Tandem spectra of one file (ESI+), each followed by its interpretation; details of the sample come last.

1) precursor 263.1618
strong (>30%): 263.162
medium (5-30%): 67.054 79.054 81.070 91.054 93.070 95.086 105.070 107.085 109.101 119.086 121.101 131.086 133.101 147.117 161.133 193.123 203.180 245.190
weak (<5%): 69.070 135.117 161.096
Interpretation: Tentative composition C14H24NaO3+. This spectrum alone may not be enough to confirm it. tR 8.5 min. Energy setting: 40.
Annotated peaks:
  67.054: C5H7+
  69.070: C5H9+
  79.054: C6H7+
  81.070: C6H9+
  91.054: C7H7+
  93.070: C7H9+
  95.086: C7H11+
  105.070: C8H9+
  107.085: C8H11+
  109.101: C8H13+
  119.086: C9H11+
  121.101: C9H13+
  131.086: C10H11+
  133.101: C10H13+
  135.117: C10H15+
  147.117: C11H15+
  161.096: C11H13O+
  161.133: C12H17+
  193.123: C12H17O2+ (loss of C2H7NaO)
  263.162: precursor

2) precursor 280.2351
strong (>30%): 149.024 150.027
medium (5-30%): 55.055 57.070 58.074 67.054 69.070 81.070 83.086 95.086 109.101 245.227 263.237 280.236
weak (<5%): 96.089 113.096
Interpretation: Ion formula C18H31O2+; adduct and structure open. What was isolated is the M+1 isotope of that ion. The spectrum may be mixed. tR 8.6 min. Energy setting: 40.

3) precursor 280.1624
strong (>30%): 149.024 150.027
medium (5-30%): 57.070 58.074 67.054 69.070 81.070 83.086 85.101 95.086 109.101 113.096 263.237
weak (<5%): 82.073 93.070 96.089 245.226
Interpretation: Ion formula C16H23O4+; adduct and structure open. Likely class: Benzene and substituted derivatives. What was isolated is the M+1 isotope of that ion. tR 8.5 min. Energy setting: 40.

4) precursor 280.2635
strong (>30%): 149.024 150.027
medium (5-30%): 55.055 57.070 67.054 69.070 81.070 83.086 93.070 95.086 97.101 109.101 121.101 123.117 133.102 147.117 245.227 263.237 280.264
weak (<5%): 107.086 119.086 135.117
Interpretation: Ion formula C18H34NO+; adduct and structure open. Much of the strong signal is not assigned to this ion. tR 8.6 min. Energy setting: 40.

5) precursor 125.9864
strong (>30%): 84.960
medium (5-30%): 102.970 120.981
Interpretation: Reads as calcium adduct ion (CaC3H4NO2+). tR 8.5 min. Energy setting: 40.

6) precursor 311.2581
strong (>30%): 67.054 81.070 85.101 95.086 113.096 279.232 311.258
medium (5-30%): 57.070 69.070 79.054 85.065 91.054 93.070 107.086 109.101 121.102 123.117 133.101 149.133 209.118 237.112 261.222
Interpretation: Likely the lipid FA 18:2;O methyl ester (C19H34O3, [M+H]+). tR 8.6 min. Energy setting: 40.
Annotated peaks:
  57.070: C4H9+
  67.054: C5H7+
  69.070: C5H9+
  79.054: C6H7+
  81.070: C6H9+
  85.065: C5H9O+
  85.101: C6H13+
  91.054: C7H7+
  93.070: C7H9+
  95.086: C7H11+
  107.086: C8H11+
  109.101: C8H13+
  113.096: C7H13O+
  121.102: C9H13+
  123.117: C9H15+
  133.101: C10H13+
  149.133: C11H17+
  261.222: C18H29O+ (loss of CH6O2)
  279.232: C18H31O2+ (loss of CH4O)
  311.258: precursor

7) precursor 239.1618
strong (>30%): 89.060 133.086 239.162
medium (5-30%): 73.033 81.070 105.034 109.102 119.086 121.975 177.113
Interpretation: Ranked ion formulas (unconfirmed): C12H24NaO3+, score 0.16. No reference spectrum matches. tR 8.5 min. Energy setting: 40.

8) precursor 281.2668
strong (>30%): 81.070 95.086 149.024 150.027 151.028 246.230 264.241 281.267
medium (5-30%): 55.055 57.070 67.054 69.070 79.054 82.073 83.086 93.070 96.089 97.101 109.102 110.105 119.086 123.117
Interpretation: Ion formula C18H34NO+; adduct and structure open. What was isolated is the M+1 isotope of that ion. tR 8.6 min. Energy setting: 40.

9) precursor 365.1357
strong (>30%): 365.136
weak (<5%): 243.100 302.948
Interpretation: Tentative composition C20H22NaO5+. tR 8.5 min. Energy setting: 40.
Annotated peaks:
  243.100: C13H16NaO3+
  365.136: precursor

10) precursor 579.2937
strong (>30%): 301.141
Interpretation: Tentative composition C32H44NaO8+. A better scan would help confirm this. tR 8.6 min. Energy setting: 40.
Annotated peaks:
  301.141: C16H22NaO4+

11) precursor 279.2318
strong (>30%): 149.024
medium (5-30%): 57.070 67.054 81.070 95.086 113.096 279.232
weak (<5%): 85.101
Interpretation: Ion formula C18H31O2+; adduct and structure open. Much of the strong signal is not assigned to this ion. The spectrum may be mixed. tR 8.5 min. Energy setting: 40.

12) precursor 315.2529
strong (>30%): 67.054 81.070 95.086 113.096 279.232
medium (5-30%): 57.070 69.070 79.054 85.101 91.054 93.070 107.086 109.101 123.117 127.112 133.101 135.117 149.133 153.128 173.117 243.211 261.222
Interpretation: Ion C18H35O4+, likely [M+H]+ of C18H34O4; structure open. Likely class: Fatty Acyls. tR 8.5 min. Energy setting: 40.
Annotated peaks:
  57.070: C4H9+
  67.054: C5H7+
  69.070: C5H9+
  79.054: C6H7+
  81.070: C6H9+
  85.101: C6H13+
  91.054: C7H7+
  93.070: C7H9+
  95.086: C7H11+
  107.086: C8H11+
  109.101: C8H13+
  113.096: C7H13O+
  123.117: C9H15+
  127.112: C8H15O+
  133.101: C10H13+
  135.117: C10H15+
  149.133: C11H17+
  153.128: C10H17O+
  173.117: C9H17O3+
  243.211: C18H27+ (loss of H8O4)
  261.222: C18H29O+ (loss of 3 H2O)
  279.232: C18H31O2+ (loss of 2 H2O)

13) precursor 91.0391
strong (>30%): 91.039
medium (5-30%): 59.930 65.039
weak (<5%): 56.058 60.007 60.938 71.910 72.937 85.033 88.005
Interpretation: Ion formula C3H7O3+; adduct and structure open. tR 8.6 min. Energy setting: 40.

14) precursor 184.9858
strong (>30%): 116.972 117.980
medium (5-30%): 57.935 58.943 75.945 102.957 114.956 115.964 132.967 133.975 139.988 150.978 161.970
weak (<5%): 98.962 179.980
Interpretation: Reads as inorganic or metal-containing ion. tR 8.5 min. Energy setting: 40.

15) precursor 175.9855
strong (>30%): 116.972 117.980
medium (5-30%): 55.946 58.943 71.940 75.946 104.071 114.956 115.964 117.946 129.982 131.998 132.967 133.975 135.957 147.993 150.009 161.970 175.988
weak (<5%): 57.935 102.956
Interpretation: Reads as inorganic or metal-containing ion. tR 8.7 min. Energy setting: 40.

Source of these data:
Source: Mus musculus
MS platform: Thermo Q Exactive HF hybrid Orbitrap
Time: 2 days
Material: brown adipose tissue
Treatment: room temperature control 23 C
Genotype: wild type
Method: positive mode, BEH C18
Dataset: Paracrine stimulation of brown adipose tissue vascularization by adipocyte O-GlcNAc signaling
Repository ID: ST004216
